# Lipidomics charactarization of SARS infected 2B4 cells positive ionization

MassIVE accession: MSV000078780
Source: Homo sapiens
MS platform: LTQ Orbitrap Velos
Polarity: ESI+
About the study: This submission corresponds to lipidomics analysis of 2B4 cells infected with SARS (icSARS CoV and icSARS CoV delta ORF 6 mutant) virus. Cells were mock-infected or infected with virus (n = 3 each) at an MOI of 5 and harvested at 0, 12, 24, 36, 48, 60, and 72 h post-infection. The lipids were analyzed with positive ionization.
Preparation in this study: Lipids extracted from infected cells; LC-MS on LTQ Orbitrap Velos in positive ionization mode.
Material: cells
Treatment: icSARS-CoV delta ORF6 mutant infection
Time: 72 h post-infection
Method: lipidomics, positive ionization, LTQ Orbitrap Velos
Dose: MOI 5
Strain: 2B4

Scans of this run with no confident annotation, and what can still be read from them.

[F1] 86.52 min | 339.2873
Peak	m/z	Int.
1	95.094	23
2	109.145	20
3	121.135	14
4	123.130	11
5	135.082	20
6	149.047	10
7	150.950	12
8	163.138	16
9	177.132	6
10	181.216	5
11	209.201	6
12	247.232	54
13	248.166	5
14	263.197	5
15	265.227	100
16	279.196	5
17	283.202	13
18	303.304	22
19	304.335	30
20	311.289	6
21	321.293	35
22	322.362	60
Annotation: Ion formula C21H39O3+; adduct and structure open. A better scan would help confirm this. Some main peaks are unassigned, so the spectrum may be mixed.

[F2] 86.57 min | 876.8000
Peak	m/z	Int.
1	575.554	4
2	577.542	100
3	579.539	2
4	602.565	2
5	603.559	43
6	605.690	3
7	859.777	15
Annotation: Best ion formula, uncertain: C55H106NO6+. A better scan would help confirm this. Estimated probability 0.77.
Fragment ions: 603.559 = C36H75O6+; 859.777 = C55H103O6+ (NH3 lost)

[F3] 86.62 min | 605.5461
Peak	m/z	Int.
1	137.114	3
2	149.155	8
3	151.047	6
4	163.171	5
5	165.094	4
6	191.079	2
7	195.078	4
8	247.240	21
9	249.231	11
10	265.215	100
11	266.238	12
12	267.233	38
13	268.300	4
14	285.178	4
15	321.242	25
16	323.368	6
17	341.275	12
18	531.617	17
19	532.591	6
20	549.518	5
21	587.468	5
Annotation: C39H73O4+; most likely C39H74O5 as [M+H-H2O]+. No structure assigned. Class: Glycerolipids. A better scan would help confirm this. Estimated probability 0.88.
Fragment ions: 247.240 = C18H31+; 265.215 = C17H29O2+; 267.233 = C17H31O2+; 321.242 = C20H33O3+; 323.368 = C23H47+; 549.518 = C36H69O3+ (C3H4O lost)

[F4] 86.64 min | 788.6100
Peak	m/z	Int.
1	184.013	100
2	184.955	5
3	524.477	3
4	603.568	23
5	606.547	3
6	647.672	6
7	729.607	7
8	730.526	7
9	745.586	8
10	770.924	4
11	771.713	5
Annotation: Best ion formula, uncertain: C44H87NO8P+. A better scan would help confirm this. Estimated probability 0.68.
Fragment ions: 603.568 = C40H75O3+

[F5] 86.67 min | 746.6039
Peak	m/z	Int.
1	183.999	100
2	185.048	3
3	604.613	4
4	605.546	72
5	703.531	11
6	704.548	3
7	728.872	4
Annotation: Ranked ion formulas (unconfirmed): C42H85NO7P+, score 0.47. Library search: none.

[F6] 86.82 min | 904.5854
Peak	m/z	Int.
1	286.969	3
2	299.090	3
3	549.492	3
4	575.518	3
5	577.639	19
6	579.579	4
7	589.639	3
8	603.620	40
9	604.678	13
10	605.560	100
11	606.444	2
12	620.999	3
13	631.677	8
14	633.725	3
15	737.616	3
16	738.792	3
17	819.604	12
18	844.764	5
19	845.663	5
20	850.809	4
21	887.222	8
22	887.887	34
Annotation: Tentatively the lipid PI 38:4 (C47H83O13P, [M+NH4]+).

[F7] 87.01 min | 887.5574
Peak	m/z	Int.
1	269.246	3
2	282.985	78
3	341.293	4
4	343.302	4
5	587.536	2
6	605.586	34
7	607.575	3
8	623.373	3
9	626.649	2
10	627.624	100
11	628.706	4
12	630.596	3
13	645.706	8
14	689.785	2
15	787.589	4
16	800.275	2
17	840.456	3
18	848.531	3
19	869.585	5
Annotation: Best ion formula, uncertain: C47H84O13P+. A better scan would help confirm this. Estimated probability 0.72.
Fragment ions: 605.586 = C40H77O3+

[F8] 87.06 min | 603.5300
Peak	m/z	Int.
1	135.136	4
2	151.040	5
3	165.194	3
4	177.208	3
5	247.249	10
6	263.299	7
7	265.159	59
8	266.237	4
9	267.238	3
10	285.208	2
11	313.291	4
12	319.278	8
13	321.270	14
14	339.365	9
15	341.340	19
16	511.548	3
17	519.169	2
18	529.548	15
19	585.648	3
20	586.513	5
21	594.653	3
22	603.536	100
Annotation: Ion formula C39H71O4+; adduct and structure open. A better scan would help confirm this.

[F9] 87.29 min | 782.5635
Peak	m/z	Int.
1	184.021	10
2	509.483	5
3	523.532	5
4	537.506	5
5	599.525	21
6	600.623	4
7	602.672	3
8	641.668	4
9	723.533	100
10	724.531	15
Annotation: Likely the lipid PC 34:1 (C42H82NO8P, [M+Na]+). A better scan would help confirm this. Estimated probability 0.86.

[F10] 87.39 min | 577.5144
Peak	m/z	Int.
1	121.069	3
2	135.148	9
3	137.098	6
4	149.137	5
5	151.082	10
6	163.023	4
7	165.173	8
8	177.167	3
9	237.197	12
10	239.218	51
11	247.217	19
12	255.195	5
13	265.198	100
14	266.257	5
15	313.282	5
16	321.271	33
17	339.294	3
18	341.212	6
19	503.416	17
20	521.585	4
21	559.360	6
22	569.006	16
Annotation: Best ion formula, uncertain: C37H69O4+. A better scan would help confirm this.

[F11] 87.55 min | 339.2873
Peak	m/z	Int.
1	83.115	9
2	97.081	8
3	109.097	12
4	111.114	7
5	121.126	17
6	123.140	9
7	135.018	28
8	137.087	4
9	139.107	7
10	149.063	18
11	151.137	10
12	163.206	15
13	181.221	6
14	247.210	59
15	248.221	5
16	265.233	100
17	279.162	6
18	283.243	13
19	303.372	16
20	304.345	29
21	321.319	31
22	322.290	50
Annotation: Ion formula C21H39O3+; adduct and structure open. A better scan would help confirm this. Some main peaks are unassigned, so the spectrum may be mixed.

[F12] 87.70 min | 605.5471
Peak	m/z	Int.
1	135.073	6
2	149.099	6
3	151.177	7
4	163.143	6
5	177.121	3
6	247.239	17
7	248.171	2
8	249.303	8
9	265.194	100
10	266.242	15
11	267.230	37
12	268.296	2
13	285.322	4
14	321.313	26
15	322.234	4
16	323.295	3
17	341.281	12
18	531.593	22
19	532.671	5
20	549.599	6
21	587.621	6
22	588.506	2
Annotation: Best ion formula, uncertain: C39H73O4+. Estimated probability 0.58.
Fragment ions: 247.239 = C18H31+; 265.194 = C20H25+; 267.230 = C17H31O2+; 321.313 = C22H41O+

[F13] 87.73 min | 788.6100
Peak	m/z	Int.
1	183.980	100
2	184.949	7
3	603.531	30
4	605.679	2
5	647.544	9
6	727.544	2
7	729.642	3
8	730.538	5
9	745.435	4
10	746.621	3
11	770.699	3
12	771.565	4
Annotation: Best ion formula, uncertain: C44H87NO8P+. A better scan would help confirm this. Estimated probability 0.72.
Fragment ions: 184.949 = C2H2O8P+; 603.531 = C39H71O4+; 730.538 = C40H77NO8P+ (C4H10 lost)

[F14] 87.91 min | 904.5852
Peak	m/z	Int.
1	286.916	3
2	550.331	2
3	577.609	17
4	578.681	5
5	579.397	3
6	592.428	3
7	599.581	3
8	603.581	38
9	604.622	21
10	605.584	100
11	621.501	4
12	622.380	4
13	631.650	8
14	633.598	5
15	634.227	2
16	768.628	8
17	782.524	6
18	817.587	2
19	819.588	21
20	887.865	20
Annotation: Tentatively the lipid PI 38:4 (C47H83O13P, [M+NH4]+). Estimated probability 0.58.
Fragment ions: 605.584 = C40H77O3+

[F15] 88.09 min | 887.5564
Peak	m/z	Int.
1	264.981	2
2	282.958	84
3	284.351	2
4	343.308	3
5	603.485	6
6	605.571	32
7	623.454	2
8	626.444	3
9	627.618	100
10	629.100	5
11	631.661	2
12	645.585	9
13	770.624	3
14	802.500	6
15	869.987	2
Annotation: Best ion formula, uncertain: C47H84O13P+. A better scan would help confirm this.

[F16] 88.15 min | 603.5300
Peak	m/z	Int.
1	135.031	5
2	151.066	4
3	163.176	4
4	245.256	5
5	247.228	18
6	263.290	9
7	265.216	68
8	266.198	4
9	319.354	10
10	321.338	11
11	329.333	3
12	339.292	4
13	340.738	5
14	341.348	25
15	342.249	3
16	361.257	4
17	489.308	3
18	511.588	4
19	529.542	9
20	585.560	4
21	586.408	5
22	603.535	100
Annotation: C39H71O4+; most likely C39H72O5 as [M+H-H2O]+. No structure assigned. A better scan would help confirm this. Estimated probability 0.85.
Fragment ions: 247.228 = C14H31O3+; 265.216 = C17H29O2+; 339.292 = C21H39O3+; 603.535 = precursor

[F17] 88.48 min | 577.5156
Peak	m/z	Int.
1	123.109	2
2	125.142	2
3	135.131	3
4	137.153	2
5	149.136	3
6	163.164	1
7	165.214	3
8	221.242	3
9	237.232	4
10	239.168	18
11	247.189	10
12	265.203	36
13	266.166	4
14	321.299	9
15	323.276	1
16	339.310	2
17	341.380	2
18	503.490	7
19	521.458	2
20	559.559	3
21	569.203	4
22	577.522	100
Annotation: Best ion formula, uncertain: C37H69O4+. A better scan would help confirm this.

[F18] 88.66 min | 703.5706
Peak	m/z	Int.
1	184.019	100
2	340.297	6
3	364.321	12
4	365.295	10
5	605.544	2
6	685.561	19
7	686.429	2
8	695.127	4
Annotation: Mass differences fit H2O to 685.561. Ranked ion formulas (unconfirmed): C39H80N2O6P+, score 0.53. Top candidate: [M+H]+ of C39H79N2O6P. Under C39H80N2O6P+: peaks explained: 685.561 C39H78N2O5P+, 364.321 C23H42NO2+, 340.297 C24H38N+. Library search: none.

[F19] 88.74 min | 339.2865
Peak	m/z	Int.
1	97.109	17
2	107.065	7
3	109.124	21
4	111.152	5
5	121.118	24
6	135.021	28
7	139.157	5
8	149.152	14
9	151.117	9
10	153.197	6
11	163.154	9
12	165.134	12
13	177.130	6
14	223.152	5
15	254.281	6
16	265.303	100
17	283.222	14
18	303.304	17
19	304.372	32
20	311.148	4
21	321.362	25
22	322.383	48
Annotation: Best ion formula, uncertain: C21H39O3+. A better scan would help confirm this. Some main peaks are unassigned, so the spectrum may be mixed.

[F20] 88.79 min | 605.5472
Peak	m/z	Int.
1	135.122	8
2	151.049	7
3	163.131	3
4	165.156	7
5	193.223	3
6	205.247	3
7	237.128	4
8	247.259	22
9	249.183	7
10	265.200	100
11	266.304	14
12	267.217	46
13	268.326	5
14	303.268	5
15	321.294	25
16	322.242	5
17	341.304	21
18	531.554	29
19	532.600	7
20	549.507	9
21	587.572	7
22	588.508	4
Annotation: Ion formula C39H73O4+; adduct and structure open. A better scan would help confirm this.

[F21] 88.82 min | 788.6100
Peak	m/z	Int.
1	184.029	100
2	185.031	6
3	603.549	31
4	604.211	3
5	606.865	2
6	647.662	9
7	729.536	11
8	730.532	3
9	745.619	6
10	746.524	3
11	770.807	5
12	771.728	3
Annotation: Tentatively the lipid PC 36:1 (C44H86NO8P, [M+H]+). A better scan would help confirm this. Estimated probability 0.66.
Fragment ions: 729.536 = C41H78O8P+ (C3H9N lost)

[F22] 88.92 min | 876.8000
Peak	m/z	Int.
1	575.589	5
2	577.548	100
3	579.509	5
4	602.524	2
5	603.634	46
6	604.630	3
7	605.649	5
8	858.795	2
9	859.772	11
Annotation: Best ion formula, uncertain: C55H106NO6+. Estimated probability 0.80.
Fragment ions: 577.548 = C38H73O3+; 859.772 = C55H103O6+ (NH3 lost)
